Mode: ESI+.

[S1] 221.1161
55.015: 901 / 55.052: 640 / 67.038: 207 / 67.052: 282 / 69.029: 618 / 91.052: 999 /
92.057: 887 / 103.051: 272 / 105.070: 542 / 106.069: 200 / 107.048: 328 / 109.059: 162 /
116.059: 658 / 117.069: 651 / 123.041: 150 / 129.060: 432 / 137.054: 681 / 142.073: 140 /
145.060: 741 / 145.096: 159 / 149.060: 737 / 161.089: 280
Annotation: Ion formula C13H17O3+; adduct and structure open. A better scan would help confirm this. Much of the strong signal is not assigned to this ion. Eluted at 2.5 min.

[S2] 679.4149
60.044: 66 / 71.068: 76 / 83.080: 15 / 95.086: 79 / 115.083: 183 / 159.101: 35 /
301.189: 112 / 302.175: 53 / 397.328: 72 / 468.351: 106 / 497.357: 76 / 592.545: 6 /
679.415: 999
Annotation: Tentative composition C39H60NaO8+. This ion alone may not settle the call. Eluted at 2.8 min.
Assigned peaks: m/z 95.086 C7H11+ | m/z 159.101 C8H15O3+ | m/z 679.415 precursor

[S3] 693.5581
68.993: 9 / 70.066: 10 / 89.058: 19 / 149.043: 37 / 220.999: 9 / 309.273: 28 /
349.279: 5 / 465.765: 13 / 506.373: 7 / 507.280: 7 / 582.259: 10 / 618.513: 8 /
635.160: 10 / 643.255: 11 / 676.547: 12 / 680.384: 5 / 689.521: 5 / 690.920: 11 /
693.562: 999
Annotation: Low-mass fragments fit 89.058 C4H9O2+, 70.066 C4H8N+. No formula scored well. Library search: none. Eluted at 2.9 min.

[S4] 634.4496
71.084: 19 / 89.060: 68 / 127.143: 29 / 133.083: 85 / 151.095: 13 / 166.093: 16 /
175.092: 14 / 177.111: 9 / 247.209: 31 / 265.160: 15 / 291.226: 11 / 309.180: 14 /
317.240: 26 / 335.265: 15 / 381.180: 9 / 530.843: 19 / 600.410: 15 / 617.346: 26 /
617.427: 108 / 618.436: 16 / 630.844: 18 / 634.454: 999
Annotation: [M+NH4]+ of C33H60O10; best candidate, uncertain: Nonoxynol-9, CCCCCCCCCc1ccc(OCCOCCOCCOCCOCCOCCOCCOCCOCCO)cc1. Eluted at 2.5 min.

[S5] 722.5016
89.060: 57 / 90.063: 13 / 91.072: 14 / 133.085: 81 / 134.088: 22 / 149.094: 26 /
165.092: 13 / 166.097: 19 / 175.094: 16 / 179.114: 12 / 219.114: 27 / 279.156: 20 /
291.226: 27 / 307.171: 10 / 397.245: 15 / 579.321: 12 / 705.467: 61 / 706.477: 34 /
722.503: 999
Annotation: Tentative composition C37H72NO12+. Eluted at 2.5 min.
Assigned peaks: m/z 89.060 C4H9O2+ | m/z 133.085 C6H13O3+ | m/z 149.094 C10H13O+ | m/z 279.156 C16H23O4+ | m/z 706.477 C36H68NO12+ (CH4 lost) | m/z 722.503 precursor

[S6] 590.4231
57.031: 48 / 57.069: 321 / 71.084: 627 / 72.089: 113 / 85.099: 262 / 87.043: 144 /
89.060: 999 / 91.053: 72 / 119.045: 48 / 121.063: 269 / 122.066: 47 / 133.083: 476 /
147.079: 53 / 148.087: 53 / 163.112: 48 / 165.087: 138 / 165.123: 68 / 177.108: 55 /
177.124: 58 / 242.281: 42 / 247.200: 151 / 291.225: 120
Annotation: Tentatively CCCCCCCCCc1ccc(OCCOCCOCCOCCOCCOCCOCCOCCO)cc1 or a related isomer (C31H56O9, [M+NH4]+). Eluted at 2.5 min.
Candidates for C31H56O9 [M+NH4]+, with the chance of each: CCCCCCCCCc1ccc(OCCOCCOCCOCCOCCOCCOCCOCCO)cc1: 0.42 | CCCCCCC(C)(C)c1ccc(OCCOCCOCCOCCOCCOCCOCCOCCO)cc1: 0.07 | CCC(C)CCC(CC)c1ccc(OCCOCCOCCOCCOCCOCCOCCOCCO)cc1: 0.03 | other: 0.48
Assigned peaks: m/z 57.069 C4H9+ | m/z 71.084 C5H11+ | m/z 85.099 C6H13+ | m/z 87.043 C4H7O2+ | m/z 91.053 C7H7+ | m/z 121.063 C8H9O+ | m/z 147.079 C10H11O+ | m/z 163.112 C11H15O+ | m/z 242.281 C16H36N+

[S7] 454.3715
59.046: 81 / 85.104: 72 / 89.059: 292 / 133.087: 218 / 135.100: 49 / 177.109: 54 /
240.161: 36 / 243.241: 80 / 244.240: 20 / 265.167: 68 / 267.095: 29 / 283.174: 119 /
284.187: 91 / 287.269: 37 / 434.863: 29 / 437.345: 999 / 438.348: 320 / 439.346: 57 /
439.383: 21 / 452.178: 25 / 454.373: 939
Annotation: Ion formula C23H52NO7+; adduct and structure open. A better scan would help confirm this. Eluted at 2.5 min.
Assigned peaks: m/z 89.059 C4H9O2+ | m/z 135.100 C6H15O3+ | m/z 283.174 C12H27O7+ (C11H25N lost) | m/z 437.345 C23H49O7+ (NH3 lost) | m/z 454.373 precursor

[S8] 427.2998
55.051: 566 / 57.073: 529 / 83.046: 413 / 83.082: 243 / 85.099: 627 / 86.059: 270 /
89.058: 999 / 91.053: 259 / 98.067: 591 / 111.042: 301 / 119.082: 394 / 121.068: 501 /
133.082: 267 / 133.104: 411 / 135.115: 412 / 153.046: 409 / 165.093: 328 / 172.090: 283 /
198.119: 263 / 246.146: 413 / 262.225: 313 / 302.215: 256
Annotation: Low-mass fragments fit 89.058 C4H9O2+, 86.059 C4H8NO+, 85.099 C6H13+. No formula scored well. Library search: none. Eluted at 2.7 min.

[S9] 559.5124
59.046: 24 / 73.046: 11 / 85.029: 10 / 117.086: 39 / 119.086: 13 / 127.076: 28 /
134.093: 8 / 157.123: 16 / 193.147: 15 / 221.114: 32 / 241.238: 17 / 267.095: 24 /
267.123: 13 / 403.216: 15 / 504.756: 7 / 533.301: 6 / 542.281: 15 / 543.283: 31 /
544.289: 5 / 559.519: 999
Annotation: Ion formula C34H68N2NaO2+; adduct and structure open. This ion alone may not settle the call. Eluted at 2.7 min.

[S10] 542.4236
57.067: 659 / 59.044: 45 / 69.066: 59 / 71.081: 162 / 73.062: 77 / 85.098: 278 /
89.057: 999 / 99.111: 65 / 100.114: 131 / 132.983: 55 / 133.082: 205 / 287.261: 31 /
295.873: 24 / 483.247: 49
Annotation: Ion formula C27H60NO9+; adduct and structure open. A better scan would help confirm this. Much of the strong signal is not assigned to this ion. Eluted at 2.5 min.

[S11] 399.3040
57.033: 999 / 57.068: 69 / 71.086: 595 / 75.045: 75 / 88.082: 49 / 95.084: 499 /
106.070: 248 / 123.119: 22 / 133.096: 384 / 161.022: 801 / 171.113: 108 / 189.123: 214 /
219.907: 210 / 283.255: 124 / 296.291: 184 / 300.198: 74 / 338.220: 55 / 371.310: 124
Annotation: Mass differences fit CO to 371.310. Low-mass fragments fit 75.045 C3H7O2+, 71.086 C5H11+, 57.033 C3H5O+. No formula scored well. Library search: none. Eluted at 2.8 min.

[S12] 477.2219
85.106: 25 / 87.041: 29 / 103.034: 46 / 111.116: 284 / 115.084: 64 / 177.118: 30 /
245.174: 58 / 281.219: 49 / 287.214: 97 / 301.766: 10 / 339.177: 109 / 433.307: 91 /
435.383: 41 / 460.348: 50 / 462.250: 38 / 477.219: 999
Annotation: Ion formula C27H34NaO6+; adduct and structure open. A better scan would help confirm this. Eluted at 2.8 min.

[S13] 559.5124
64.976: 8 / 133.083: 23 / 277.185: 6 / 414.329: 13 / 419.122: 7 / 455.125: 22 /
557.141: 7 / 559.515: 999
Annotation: Tentative composition C34H68N2NaO2+. This ion alone may not settle the call. Eluted at 2.8 min.

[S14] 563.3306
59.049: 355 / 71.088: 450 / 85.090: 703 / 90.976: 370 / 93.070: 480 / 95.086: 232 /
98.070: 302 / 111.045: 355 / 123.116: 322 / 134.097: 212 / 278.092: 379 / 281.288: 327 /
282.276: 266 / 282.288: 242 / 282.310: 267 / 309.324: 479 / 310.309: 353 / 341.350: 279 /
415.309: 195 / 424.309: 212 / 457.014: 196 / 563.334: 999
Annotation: Low-mass fragments fit 95.086 C7H11+, 93.070 C7H9+, 59.049 C3H7O+. No formula scored well. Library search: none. Eluted at 3.0 min.

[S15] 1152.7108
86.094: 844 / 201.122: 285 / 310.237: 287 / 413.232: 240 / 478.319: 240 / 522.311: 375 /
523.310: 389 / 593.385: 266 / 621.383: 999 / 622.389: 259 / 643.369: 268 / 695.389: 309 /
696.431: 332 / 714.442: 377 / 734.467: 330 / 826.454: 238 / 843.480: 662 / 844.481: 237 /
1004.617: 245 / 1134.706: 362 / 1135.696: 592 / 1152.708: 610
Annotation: Mass differences fit H2O to 1134.706. No formula scored well. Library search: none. Eluted at 2.7 min.

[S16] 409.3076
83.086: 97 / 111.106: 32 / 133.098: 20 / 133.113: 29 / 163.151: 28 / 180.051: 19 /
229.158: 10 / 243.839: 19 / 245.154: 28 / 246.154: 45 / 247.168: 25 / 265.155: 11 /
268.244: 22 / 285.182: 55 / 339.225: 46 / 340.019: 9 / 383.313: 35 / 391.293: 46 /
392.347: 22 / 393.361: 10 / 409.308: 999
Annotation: Low-mass fragments fit 83.086 C6H11+. Formula candidates: C23H41N2O4+ 0.12. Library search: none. Eluted at 2.9 min.

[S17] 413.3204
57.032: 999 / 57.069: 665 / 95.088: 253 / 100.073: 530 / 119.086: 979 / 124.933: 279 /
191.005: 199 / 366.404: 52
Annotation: Tentative composition C24H45O5+. A better scan would help confirm this. Eluted at 2.9 min.
Assigned peaks: m/z 57.032 C3H5O+ | m/z 57.069 C4H9+ | m/z 119.086 C9H11+

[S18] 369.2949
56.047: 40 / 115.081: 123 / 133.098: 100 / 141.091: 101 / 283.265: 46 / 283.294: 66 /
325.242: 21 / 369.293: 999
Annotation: Reads as siloxane background ion. A better scan would help confirm this. Eluted at 2.9 min.

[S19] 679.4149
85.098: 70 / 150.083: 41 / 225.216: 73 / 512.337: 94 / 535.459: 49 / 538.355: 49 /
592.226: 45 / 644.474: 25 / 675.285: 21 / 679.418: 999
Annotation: Tentative composition C39H60NaO8+. This ion alone may not settle the call. Eluted at 2.8 min.

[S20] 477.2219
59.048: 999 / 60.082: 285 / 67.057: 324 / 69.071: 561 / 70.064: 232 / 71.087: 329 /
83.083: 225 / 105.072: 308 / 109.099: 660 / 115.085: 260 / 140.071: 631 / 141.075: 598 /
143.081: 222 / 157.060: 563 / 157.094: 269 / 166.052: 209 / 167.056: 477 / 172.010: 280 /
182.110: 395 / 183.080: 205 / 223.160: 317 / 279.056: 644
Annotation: Low-mass fragments fit 115.085 C5H11N2O+, 70.064 C4H8N+, 69.071 C5H9+, 60.082 C3H10N+, 59.048 C3H7O+. No formula scored well. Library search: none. Eluted at 2.8 min.

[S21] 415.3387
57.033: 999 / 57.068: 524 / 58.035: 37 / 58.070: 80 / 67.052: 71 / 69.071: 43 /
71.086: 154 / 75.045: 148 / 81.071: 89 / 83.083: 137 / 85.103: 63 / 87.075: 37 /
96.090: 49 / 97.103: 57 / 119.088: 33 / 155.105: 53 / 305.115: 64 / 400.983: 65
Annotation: C24H47O5+; most likely C24H46O5 as [M+H]+. No structure assigned. A better scan would help confirm this. Eluted at 2.9 min.
Assigned peaks: m/z 57.033 C3H5O+ | m/z 67.052 C5H7+ | m/z 69.071 C5H9+ | m/z 71.086 C5H11+ | m/z 75.045 C3H7O2+ | m/z 155.105 C9H15O2+

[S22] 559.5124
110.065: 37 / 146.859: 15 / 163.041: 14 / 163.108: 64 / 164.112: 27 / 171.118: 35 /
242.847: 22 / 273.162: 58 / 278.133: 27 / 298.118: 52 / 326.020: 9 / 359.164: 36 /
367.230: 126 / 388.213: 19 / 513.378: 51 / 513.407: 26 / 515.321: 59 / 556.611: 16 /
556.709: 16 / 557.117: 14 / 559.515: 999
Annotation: Tentative composition C34H68N2NaO2+. This ion alone may not settle the call. Eluted at 2.8 min.

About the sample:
Organism or sample type: Antarctic bacteria
Instrument: Agilent QTOF
Dataset: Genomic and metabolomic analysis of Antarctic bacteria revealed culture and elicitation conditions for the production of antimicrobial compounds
Tags: Metabolome, Antarctic, Bacteria
